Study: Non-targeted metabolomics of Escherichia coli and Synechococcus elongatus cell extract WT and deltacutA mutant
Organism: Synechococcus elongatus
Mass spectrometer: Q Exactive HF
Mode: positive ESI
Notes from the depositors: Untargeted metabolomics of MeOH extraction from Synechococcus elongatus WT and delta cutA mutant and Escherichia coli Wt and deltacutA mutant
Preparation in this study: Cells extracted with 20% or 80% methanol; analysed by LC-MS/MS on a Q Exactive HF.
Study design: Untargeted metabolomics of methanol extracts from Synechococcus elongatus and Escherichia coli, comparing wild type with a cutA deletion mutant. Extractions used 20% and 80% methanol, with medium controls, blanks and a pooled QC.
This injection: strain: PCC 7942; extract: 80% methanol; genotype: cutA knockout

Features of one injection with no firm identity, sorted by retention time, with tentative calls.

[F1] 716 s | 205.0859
57.0705 14 C4H9+
74.0969 2
93.0698 1
95.0857 2
121.0292 6 C7H5O2+
121.0381 2
121.1012 3
123.1165 1
135.1171 2
149.0233 100 C8H5O3+
149.1323 3
203.0854 1
[M+H-H2O]+ of C12H14O4; best candidate, uncertain: Monobutyl phthalate, CCCCOC(=O)c1ccccc1C(=O)O. Class: Benzene and substituted derivatives. Confidence 0.55.
Ranked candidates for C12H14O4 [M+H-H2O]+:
0.55 Monobutyl phthalate, CCCCOC(=O)c1ccccc1C(=O)O
0.45 other

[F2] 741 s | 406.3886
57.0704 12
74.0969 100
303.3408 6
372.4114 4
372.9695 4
Low-mass fragments fit 74.0969 C4H12N+, 57.0704 C4H9+.

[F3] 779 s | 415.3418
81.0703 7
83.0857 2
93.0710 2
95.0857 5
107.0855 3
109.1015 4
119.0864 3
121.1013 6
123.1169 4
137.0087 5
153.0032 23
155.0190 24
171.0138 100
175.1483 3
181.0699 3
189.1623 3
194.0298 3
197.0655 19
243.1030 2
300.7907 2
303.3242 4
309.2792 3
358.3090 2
Low-mass fragments fit 121.1013 C9H13+, 81.0703 C6H9+.

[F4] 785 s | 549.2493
55.0550 8 C4H7+
57.0707 19 C4H9+
62.9697 5
67.0549 13 C5H7+
69.0704 15 C5H9+
71.0862 13 C5H11+
74.0969 19 C4H12N+
81.0704 16 C6H9+
83.0860 12 C6H11+
85.1014 8 C6H13+
95.0859 15 C7H11+
97.1017 6 C7H13+
109.1015 12 C8H13+
123.1170 10 C9H15+
307.2765 6
447.1825 7 C28H23N4O2+
461.1943 38
476.2195 72
477.2638 12
485.7126 6
488.2156 9
503.2442 63 C32H31N4O2+
521.2543 69 C32H33N4O3+
549.2484 100 C33H33N4O4+ precursor
Ion formula probably C33H33N4O4+. Confidence 0.68.
Ranked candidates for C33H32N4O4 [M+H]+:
0.08 C=CC1=C(C)c2cc3[nH]c(c4c5[nH]c(cc6nc(cc1n2)C(C)=C6CC)c(C)c5C(=O)OC4=O)C(CCC=O)C3C (in silico)
0.06 C=Cc1c(C)c2cc3[nH]c(cc4nc(cc5nc(cc1[nH]2)C(C)=C5CCC(=O)O)C(CC(=O)O)=C4C)c(C)c3C=C
0.86 other

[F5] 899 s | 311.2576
55.0183 6 C3H3O+
55.0548 54 C4H7+
57.0341 45 C3H5O+
57.0705 31 C4H9+
67.0548 37 C5H7+
69.0704 100 C5H9+
71.0861 22 C5H11+
73.0287 11 C3H5O2+
79.0546 14 C6H7+
81.0703 54 C6H9+
83.0494 4 C5H7O+
83.0860 84 C6H11+
85.1016 5 C6H13+
93.0703 28 C7H9+
95.0858 50 C7H11+
97.0648 14 C6H9O+
97.1015 51 C7H13+
97.1231 4
107.0859 21 C8H11+
109.1011 18 C8H13+
111.0800 7 C7H11O+
111.1168 7 C8H15+
121.1012 39 C9H13+
123.1166 14 C9H15+
129.0226 4
135.1170 32 C10H15+
137.1327 7 C10H17+
139.1123 5 C9H15O+
139.9373 4
149.1323 13 C11H17+
163.1475 5 C12H19+
197.0975 4
219.2094 10
237.2192 6
303.3328 13
311.2578 59 C19H35O3+ precursor
A weak lead: MG 16:1, C19H36O4, [M+H-H2O]+. Confidence 0.53.

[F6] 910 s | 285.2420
55.0548 8 C4H7+
57.0342 45 C3H5O+
57.0705 100 C4H9+
67.0547 11 C5H7+
69.0705 23 C5H9+
71.0861 74 C5H11+
81.0704 22 C6H9+
83.0857 15 C6H11+
85.1016 47 C6H13+
89.0599 8
89.0834 3
95.0858 45 C7H11+
97.1012 8 C7H13+
99.1171 4 C7H15+
103.0754 7 C5H11O2+
109.1015 26 C8H13+
111.1169 6 C8H15+
123.1165 12 C9H15+
137.1313 3
152.1843 3
168.8097 3
211.2052 9 C14H27O+
215.0932 3
229.2161 8 C14H29O2+
268.9775 11
270.9747 12
285.2420 59 C17H33O3+ precursor
Ion C17H33O3+, likely [M+H-H2O]+ of C17H34O4; structure open. Class: Glycerolipids. Confidence 0.86.

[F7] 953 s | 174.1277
57.0339 4
57.0705 3 C4H9+
118.0653 8 C8H8N+
132.0810 25 C9H10N+
144.0810 4 C10H10N+
145.0887 7 C10H11N+•
151.9377 6
159.1041 10 C11H13N+•
174.1276 100 C12H16N+ precursor
[M+H]+ of C12H15N; probably 2,2,4-Trimethyl-1,2-dihydroquinoline, CC1=CC(C)(C)Nc2ccccc21 or a near isomer. Confidence 0.74.
Ranked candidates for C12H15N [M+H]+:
0.41 2,2,4-Trimethyl-1,2-dihydroquinoline, CC1=CC(C)(C)Nc2ccccc21
0.59 other

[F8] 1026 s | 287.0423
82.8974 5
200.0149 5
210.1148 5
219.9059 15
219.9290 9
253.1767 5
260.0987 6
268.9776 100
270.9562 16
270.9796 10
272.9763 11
Likely inorganic or metal-containing ion. Confidence 0.65.
